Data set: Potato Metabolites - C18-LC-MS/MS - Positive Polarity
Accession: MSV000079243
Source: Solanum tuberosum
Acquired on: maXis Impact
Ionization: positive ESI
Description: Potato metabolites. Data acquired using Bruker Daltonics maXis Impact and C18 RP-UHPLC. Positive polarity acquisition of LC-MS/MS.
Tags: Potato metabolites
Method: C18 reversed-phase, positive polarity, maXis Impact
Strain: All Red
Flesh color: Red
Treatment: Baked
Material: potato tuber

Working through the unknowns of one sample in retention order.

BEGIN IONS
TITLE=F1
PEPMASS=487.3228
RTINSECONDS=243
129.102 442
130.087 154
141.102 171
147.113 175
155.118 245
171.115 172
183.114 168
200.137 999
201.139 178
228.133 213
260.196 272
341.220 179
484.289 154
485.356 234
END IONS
By mass alone: 130.087 C6H12NO2+.

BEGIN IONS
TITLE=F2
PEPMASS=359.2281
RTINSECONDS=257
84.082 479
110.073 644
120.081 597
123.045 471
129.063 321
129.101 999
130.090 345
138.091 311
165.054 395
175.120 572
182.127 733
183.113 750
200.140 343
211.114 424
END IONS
By mass alone: 123.045 C7H7O2+.

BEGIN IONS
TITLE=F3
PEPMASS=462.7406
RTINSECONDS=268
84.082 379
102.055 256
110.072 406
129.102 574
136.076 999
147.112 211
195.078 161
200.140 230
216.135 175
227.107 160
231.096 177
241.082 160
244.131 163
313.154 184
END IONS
By mass alone: 147.112 C6H15N2O2+, 102.055 C4H8NO2+, 84.082 C5H10N+.
